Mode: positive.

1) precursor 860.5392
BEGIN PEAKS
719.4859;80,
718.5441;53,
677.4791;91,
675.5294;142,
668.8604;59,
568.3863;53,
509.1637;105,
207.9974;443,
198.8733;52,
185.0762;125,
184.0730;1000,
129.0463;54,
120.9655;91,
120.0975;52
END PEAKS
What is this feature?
Best ion formula, uncertain: C48H79NO10P+. Another ion of the same compound would help confirm this. Estimated probability 0.67. Observed at 2146 s.
Fragment ions: 184.0730: C5H15NO4P+

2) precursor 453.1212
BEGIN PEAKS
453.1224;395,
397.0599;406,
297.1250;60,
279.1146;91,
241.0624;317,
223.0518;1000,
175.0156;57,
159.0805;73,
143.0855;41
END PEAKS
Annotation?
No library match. Candidate ion formulas, none certain: C21H27O7P2+ 0.31. Precursor loses C4H8 to 397.0599. Observed at 2147 s.

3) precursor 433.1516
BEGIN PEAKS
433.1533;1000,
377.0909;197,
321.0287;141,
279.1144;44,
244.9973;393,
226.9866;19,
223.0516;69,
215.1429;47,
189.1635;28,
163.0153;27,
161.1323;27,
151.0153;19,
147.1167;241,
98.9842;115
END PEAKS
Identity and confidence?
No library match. Candidate ion formulas, none certain: C19H31O7P2+ 0.19. Precursor loses C4H8 to 377.0909. Low-mass fragments fit 161.1323 C12H17+, 147.1167 C11H15+. Observed at 2148 s.

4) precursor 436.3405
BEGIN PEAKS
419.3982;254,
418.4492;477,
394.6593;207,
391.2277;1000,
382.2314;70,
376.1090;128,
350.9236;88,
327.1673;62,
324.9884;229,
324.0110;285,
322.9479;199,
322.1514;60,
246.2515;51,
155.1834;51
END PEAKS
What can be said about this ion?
Best ion formula, uncertain: C26H46NO4+. Much of the strong signal is not assigned to this ion. Observed at 2163 s.

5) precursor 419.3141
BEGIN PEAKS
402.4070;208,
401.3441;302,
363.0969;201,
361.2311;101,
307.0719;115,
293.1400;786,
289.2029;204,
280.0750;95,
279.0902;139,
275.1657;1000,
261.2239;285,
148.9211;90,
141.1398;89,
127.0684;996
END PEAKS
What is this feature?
Best ion formula, uncertain: C26H43O4+. This scan alone may not settle the call. Much of the strong signal is not assigned to this ion. Observed at 2164 s.

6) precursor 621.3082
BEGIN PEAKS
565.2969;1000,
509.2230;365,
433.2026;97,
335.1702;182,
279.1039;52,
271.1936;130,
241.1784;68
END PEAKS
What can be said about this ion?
Composition C33H51O7P2+; not identified further. This scan alone may not settle the call. Observed at 2167 s.

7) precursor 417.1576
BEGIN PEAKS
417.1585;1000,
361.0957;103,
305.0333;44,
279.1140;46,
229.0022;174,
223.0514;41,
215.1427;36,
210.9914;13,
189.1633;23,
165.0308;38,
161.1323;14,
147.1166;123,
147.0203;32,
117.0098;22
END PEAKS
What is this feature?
Ion C19H31O6P2+, likely [M+H]+ of C19H30O6P2; structure open. Estimated probability 0.81. Observed at 2167 s.
Fragment ions: 147.0203: C5H8O3P+; 147.1166: C11H15+; 161.1323: C12H17+; 189.1633: C14H21+; 210.9914: C5H9O5P2+; 215.1427: C15H19O+; 223.0514: C11H12O3P+; 229.0022: C5H11O6P2+; 279.1140: C15H20O3P+; 305.0333: C11H15O6P2+; 361.0957: C15H23O6P2+ (C4H8 lost); 417.1585: precursor
Structure candidates for C19H30O6P2 [M+H]+, most likely first: CC(C)(C)c1ccc(OP2OCC3(COP(O)OC3)CO2)c(C(C)(C)C)c1 0.50; none of these 0.50

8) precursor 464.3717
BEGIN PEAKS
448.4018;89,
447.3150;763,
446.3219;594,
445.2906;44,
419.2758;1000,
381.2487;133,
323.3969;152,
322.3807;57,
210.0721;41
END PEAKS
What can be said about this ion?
Composition C28H50NO4+; not identified further. This scan alone may not settle the call. Much of the strong signal is not assigned to this ion. Observed at 2170 s.

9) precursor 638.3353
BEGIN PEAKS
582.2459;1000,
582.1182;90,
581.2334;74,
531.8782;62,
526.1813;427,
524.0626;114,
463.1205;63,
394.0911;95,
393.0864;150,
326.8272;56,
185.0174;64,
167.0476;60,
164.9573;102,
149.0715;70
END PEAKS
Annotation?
Best ion formula, uncertain: C33H54NO7P2+. Another ion of the same compound would help confirm this. Much of the strong signal is not assigned to this ion. Observed at 2182 s.

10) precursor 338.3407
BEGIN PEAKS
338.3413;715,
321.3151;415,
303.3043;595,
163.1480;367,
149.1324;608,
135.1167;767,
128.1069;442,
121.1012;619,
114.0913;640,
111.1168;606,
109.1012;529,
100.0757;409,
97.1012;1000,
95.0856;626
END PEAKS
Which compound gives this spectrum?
Ion C22H44NO+, likely [M+H]+ of C22H43NO; structure open. Estimated probability 0.95. Observed at 2183 s.
Fragment ions: 95.0856: C7H11+; 97.1012: C7H13+; 100.0757: C5H10NO+; 109.1012: C8H13+; 111.1168: C8H15+; 114.0913: C6H12NO+; 121.1012: C9H13+; 128.1069: C7H14NO+; 135.1167: C10H15+; 149.1324: C11H17+; 163.1480: C12H19+; 303.3043: C22H39+ (H2O + NH3 lost); 321.3151: C22H41O+ (NH3 lost); 338.3413: precursor

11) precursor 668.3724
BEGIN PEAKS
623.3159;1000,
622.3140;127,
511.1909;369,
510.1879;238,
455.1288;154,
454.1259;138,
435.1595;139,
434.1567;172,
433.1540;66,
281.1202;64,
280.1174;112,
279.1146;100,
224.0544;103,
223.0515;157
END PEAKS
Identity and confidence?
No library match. No formula scored well. Precursor loses C2H7N to 623.3159. Observed at 2192 s.

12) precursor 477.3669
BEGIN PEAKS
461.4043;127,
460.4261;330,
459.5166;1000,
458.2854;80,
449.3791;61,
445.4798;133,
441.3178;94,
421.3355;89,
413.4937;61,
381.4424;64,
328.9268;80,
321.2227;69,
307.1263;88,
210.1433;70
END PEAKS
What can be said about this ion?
Best ion formula, uncertain: C28H49N2O4+. This scan alone may not settle the call. Observed at 2194 s.

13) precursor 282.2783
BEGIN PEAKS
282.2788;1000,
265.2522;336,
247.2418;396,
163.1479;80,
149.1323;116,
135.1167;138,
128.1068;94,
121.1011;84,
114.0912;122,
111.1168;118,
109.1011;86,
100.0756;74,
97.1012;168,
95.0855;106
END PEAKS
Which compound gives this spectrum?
Tentatively the lipid FA 18:1 amide (C18H35NO, [M+H]+). Estimated probability 0.53. Observed at 2195 s.
Fragment ions: 95.0855: C7H11+; 97.1012: C7H13+; 100.0756: C5H10NO+; 109.1011: C8H13+; 111.1168: C8H15+; 114.0912: C6H12NO+; 121.1011: C9H13+; 128.1068: C7H14NO+; 135.1167: C10H15+; 149.1323: C11H17+; 247.2418: C18H31+ (H2O + NH3 lost); 265.2522: C18H33O+ (NH3 lost); 282.2788: precursor

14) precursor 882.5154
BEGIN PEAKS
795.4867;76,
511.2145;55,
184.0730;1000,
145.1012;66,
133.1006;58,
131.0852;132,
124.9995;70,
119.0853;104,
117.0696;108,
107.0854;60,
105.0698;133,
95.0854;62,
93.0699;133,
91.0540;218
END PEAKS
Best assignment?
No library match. No formula scored well. Low-mass fragments fit 145.1012 C11H13+, 133.1006 C10H13+, 131.0852 C10H11+, 119.0853 C9H11+, 117.0696 C9H9+, 107.0854 C8H11+, 105.0698 C8H9+, 95.0854 C7H11+, 93.0699 C7H9+, 91.0540 C7H7+. Commonly read as 91.0540 (benzyl or tropylium), though other structures fit. Observed at 2198 s.

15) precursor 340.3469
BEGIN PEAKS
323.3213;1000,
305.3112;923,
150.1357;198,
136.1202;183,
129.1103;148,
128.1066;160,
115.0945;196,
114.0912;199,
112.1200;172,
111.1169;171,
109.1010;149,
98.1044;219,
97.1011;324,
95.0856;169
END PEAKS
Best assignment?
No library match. No formula scored well. Precursor loses NH3 to 323.3213, H2O + NH3 to 305.3112. Low-mass fragments fit 114.0912 C6H12NO+, 111.1169 C8H15+, 109.1010 C8H13+, 97.1011 C7H13+, 95.0856 C7H11+. Observed at 2199 s.

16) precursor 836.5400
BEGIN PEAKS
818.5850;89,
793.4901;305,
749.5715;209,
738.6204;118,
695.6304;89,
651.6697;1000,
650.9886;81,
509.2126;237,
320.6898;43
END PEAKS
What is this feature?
Composition C46H79NO10P+; not identified further. This scan alone may not settle the call. Much of the strong signal is not assigned to this ion. Observed at 2203 s.

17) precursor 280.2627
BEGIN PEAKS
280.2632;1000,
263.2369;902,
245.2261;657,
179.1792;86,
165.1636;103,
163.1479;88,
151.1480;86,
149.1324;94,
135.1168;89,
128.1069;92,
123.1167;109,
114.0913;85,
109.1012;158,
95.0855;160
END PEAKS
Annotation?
Tentatively the lipid FA 18:2 amide (C18H33NO, [M+H]+). Estimated probability 0.70. Observed at 2203 s.
Fragment ions: 95.0855: C7H11+; 109.1012: C8H13+; 114.0913: C6H12NO+; 123.1167: C9H15+; 128.1069: C7H14NO+; 135.1168: C10H15+; 149.1324: C11H17+; 151.1480: C11H19+; 163.1479: C12H19+; 165.1636: C12H21+; 179.1792: C13H23+; 245.2261: C18H29+ (H2O + NH3 lost); 263.2369: C18H31O+ (NH3 lost); 280.2632: precursor

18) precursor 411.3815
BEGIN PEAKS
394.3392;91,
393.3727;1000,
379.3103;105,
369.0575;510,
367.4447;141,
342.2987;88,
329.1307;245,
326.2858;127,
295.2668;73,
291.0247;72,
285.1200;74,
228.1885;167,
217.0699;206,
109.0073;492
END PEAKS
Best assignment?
Best ion formula, uncertain: C26H51O3+. Observed at 2208 s.

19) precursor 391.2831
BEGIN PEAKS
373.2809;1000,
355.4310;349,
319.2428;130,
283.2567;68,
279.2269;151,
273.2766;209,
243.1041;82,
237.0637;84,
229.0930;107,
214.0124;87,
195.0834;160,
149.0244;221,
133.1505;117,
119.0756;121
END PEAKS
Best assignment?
Best ion formula, uncertain: C24H39O4+. Much of the strong signal is not assigned to this ion. Observed at 2210 s.

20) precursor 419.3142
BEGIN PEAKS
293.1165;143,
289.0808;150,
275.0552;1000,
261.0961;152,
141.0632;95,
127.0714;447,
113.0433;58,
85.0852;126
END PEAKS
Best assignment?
Best ion formula, uncertain: C26H43O4+. Another ion of the same compound would help confirm this. Much of the strong signal is not assigned to this ion. Observed at 2227 s.

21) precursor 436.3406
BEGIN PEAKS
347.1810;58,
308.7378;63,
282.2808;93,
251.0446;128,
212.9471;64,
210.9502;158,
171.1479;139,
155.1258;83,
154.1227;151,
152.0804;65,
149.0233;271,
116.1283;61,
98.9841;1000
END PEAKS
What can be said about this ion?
Best ion formula, uncertain: C26H46NO4+. This scan alone may not settle the call. Much of the strong signal is not assigned to this ion. Observed at 2228 s.

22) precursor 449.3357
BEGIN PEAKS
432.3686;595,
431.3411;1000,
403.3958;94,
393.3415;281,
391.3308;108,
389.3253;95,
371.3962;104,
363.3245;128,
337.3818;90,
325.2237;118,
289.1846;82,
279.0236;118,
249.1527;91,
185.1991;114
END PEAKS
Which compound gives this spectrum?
Best ion formula, uncertain: C26H45N2O4+. This scan alone may not settle the call. Much of the strong signal is not assigned to this ion. Observed at 2230 s.

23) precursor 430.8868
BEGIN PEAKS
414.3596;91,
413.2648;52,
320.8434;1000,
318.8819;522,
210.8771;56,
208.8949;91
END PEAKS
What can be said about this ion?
Reads as inorganic or metal-containing ion. This scan alone may not settle the call. Estimated probability 0.78. Observed at 2231 s.

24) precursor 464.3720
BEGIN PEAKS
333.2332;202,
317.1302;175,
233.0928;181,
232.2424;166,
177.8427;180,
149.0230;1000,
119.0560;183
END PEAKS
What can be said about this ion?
Ion C28H50NO4+, likely [M+NH4]+ of C28H46O4; structure open. Observed at 2233 s.

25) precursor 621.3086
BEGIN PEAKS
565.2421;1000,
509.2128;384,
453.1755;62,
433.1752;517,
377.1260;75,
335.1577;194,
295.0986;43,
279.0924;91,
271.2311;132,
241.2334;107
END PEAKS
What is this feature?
Composition C33H51O7P2+; not identified further. This scan alone may not settle the call. Observed at 2236 s.

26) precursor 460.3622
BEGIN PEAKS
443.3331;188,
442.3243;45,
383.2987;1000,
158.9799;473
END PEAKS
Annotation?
Composition C25H50NO6+; not identified further. This scan alone may not settle the call. Observed at 2238 s.

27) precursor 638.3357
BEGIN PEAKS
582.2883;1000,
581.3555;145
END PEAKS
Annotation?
Best ion formula, uncertain: C33H54NO7P2+. Another ion of the same compound would help confirm this. Observed at 2242 s.

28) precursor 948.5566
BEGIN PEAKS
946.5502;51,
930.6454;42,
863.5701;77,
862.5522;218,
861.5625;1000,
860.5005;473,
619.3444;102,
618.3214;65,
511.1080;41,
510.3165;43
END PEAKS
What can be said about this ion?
Best ion formula, uncertain: C51H83NO13P+. Another ion of the same compound would help confirm this. Estimated probability 0.68. Observed at 2245 s.
Fragment ions: 618.3214: C26H53NO13P+; 860.5005: C51H73O9P+•; 861.5625: C49H82O10P+ (C2HNO3 lost)

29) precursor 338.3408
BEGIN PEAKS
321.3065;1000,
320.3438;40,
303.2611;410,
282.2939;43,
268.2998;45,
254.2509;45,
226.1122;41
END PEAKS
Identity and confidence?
Composition C22H44NO+; not identified further. This scan alone may not settle the call. Much of the strong signal is not assigned to this ion. Observed at 2246 s.

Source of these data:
Sample origin: Mus musculus
MS platform: LTQ Orbitrap Velos
Run details: strain: C57BL/6J; extract: MPLEx chloroform/methanol, lipid phase; time: 2 days; method: LC-MS/MS lipidomics, positive mode, C18 150 mm; material: brain cortex; treatment: mock (PBS)
Title: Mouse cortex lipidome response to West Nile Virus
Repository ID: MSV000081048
